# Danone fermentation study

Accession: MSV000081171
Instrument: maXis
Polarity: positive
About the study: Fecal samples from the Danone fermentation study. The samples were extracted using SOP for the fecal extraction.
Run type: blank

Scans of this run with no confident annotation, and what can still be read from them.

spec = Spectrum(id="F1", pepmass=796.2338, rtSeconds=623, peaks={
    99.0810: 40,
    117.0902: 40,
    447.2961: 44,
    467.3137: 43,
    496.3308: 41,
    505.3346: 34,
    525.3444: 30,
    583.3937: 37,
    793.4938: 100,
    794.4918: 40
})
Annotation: By mass alone: 99.0810 C6H11O+.

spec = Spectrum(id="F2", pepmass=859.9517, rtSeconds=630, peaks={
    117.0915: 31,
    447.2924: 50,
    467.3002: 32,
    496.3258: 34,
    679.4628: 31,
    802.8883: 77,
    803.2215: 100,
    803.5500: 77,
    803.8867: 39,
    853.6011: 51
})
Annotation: Losses from the precursor: C4H8 to 803.8867. By mass alone: 117.0915 C6H13O2+.

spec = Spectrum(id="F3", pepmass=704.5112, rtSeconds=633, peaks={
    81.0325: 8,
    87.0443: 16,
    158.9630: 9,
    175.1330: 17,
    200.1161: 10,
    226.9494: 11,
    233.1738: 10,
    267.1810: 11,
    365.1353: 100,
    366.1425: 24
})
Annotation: By mass alone: 87.0443 C4H7O2+. Tentative formulas, best first: C33H76N3O8P2+ (score 0.09, explains 84%).

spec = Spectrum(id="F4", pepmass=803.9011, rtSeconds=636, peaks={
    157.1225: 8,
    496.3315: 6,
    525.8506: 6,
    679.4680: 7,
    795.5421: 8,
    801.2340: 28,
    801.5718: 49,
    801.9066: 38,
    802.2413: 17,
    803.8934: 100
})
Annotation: By mass alone: 157.1225 C9H17O2+.

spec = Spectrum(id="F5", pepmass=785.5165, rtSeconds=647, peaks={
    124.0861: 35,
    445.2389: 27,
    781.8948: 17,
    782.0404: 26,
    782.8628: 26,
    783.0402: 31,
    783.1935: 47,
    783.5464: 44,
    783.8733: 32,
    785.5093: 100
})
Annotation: By mass alone: 124.0861 C6H10N3+.

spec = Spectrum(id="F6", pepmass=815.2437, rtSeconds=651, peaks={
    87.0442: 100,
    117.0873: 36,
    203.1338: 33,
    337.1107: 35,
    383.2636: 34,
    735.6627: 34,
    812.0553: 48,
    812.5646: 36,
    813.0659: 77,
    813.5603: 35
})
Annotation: By mass alone: 87.0442 C4H7O2+.

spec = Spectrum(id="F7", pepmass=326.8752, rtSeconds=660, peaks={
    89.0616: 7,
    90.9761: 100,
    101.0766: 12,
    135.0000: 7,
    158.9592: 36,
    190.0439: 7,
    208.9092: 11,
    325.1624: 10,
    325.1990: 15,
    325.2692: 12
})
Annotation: Likely inorganic or metal-containing ion. (p = 0.80)
